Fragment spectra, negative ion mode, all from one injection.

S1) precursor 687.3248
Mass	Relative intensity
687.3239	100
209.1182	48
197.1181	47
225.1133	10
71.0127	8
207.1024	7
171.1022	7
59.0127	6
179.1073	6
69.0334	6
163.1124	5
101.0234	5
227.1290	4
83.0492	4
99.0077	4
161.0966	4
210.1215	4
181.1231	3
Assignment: Ion C33H51O15-, likely [M-H]- of C33H52O15; structure open. Collision energy 27.5.
Annotated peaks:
  161.0966 C11H13O-
  163.1124 C11H15O-
  171.1022 C9H15O3-
  179.1073 C11H15O2-
  181.1231 C11H17O2-
  197.1181 C11H17O3-
  207.1024 C12H15O3-
  209.1182 C12H17O3-
  225.1133 C12H17O4-
  227.1290 C12H19O4-
  687.3239 C33H51O15- precursor

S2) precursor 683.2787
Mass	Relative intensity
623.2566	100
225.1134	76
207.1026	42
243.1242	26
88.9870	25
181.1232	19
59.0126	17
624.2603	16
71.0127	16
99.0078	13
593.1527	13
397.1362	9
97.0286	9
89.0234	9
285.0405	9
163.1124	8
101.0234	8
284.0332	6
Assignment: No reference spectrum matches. Formula candidates: C30H43N4O14- (score 0.08, explains 80%). Collision energy 27.5.

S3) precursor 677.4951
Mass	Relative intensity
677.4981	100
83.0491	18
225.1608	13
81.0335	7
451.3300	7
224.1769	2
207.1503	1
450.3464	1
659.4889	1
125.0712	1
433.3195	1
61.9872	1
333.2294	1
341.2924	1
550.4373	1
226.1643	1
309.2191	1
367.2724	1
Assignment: Tentative composition C36H65N6O6-. Collision energy 27.5.
Annotated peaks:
  81.0335 C3H3N3-•
  207.1503 C12H19N2O-
  224.1769 C12H22N3O-
  225.1608 C12H21N2O2-
  309.2191 C17H29N2O3-
  341.2924 C18H37N4O2-
  367.2724 C19H35N4O3-
  433.3195 C24H41N4O3-
  450.3464 C24H44N5O3-
  451.3300 C24H43N4O4-
  659.4889 C36H63N6O5- (H2O lost)
  677.4981 C36H65N6O6- precursor

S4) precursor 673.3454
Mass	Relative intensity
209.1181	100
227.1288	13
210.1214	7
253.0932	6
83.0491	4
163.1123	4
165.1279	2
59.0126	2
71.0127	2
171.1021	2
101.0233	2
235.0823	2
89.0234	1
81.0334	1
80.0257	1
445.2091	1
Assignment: Likely the lipid MGDG 24:4;O4 (C33H54O14, [M-H]-). Collision energy 27.5.
Annotated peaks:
  209.1181 C12H17O3-
  227.1288 C12H19O4-
  253.0932 C9H17O8-

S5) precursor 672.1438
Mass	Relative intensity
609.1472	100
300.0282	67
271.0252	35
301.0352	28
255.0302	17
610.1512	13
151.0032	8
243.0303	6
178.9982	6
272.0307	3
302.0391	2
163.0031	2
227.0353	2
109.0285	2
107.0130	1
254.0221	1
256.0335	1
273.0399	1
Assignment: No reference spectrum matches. No formula scored well. Collision energy 27.5.

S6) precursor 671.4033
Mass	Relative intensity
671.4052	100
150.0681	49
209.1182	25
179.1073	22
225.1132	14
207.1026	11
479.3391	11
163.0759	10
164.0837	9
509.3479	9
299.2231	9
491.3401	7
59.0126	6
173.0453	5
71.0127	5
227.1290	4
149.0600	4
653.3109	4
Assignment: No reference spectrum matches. Formula candidates: C36H55N4O8- (score 0.11, explains 94%). Precursor loses C6H12O6 to 491.3401. Collision energy 27.5.

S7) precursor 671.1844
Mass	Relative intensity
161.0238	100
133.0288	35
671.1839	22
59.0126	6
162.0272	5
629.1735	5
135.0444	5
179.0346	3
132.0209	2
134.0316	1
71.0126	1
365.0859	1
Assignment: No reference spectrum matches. Formula candidates: C30H31N4O14- (score 0.10, explains 89%). Collision energy 27.5.

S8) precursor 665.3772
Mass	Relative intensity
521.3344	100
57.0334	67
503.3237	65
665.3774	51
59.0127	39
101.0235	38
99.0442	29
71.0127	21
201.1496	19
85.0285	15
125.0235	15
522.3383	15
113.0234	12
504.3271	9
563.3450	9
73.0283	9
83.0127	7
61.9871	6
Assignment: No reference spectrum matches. Formula candidates: C33H53N4O10- (score 0.09, explains 87%). Precursor loses C6H10O5 to 503.3237. Collision energy 27.5.

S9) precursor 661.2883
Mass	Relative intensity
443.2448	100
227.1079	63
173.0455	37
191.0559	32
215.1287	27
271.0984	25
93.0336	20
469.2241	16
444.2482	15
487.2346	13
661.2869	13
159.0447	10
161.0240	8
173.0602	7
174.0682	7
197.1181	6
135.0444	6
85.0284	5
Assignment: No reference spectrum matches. Formula candidates: C35H41N4O9- (score 0.09, explains 100%). Collision energy 27.5.

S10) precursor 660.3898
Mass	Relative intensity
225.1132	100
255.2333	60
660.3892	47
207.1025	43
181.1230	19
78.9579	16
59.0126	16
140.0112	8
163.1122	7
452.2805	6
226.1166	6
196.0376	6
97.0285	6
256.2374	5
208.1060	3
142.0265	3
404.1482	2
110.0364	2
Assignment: Tentatively the lipid PE 28:3;O2 (C33H60NO10P, [M-H]-). Collision energy 27.5.
Annotated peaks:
  140.0112 C2H7NO4P-
  181.1230 C11H17O2-
  196.0376 C5H11NO5P-
  207.1025 C12H15O3-
  225.1132 C12H17O4-
  255.2333 C16H31O2-
  452.2805 C21H43NO7P-
  660.3892 C33H59NO10P- precursor

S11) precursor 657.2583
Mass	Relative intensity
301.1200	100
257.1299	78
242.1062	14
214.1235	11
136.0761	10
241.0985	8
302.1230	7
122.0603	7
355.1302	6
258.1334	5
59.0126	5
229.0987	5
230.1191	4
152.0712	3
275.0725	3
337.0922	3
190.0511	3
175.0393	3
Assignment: Tentative composition C35H37N4O9-. Collision energy 27.5.
Annotated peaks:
  136.0761 C6H8N4-•
  214.1235 C14H16NO-
  229.0987 C13H13N2O2-
  241.0985 C14H13N2O2-
  242.1062 C14H14N2O2-•
  257.1299 C15H17N2O2-
  301.1200 C16H17N2O4-
  355.1302 C19H19N2O5-

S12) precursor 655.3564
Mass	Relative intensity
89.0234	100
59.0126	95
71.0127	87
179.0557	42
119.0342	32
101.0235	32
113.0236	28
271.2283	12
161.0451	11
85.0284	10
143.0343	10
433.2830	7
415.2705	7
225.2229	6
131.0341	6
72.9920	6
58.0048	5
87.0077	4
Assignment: Tentative composition C30H55O15-. Collision energy 27.5.

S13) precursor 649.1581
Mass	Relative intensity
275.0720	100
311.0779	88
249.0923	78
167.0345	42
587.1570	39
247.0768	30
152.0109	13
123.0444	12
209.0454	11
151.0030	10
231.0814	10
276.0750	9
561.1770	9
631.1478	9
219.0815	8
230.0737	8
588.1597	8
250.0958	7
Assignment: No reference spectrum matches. Formula candidates: C34H25N4O10- (score 0.36, explains 93%). Collision energy 27.5.

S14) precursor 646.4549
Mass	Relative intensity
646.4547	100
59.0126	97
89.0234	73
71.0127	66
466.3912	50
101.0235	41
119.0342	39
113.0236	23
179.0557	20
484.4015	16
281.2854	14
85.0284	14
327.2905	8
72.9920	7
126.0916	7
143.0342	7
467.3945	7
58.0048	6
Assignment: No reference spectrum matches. No formula scored well. Precursor loses C6H10O5 to 484.4015, C6H12O6 to 466.3912. Collision energy 27.5.

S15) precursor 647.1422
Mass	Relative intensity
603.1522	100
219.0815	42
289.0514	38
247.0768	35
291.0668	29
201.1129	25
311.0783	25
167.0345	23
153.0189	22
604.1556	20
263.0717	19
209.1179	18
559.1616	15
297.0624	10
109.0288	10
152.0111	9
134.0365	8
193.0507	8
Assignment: Tentative composition C33H27O14-. Collision energy 27.5.
Annotated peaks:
  153.0189 C7H5O4-
  167.0345 C8H7O4-
  193.0507 C10H9O4-
  219.0815 C16H11O-
  247.0768 C17H11O2-
  263.0717 C17H11O3-
  291.0668 C18H11O4-
  297.0624 C13H13O8-
  311.0783 C14H15O8-
  559.1616 C31H27O10- (C2O4 lost)
  603.1522 C32H27O12- (CO2 lost)

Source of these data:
Organism listed for the study: Musa balbisiana
MS platform: Q Exactive
Project: Reference metabolome of Musa balbisiana, several tissues, redundant spectra removed
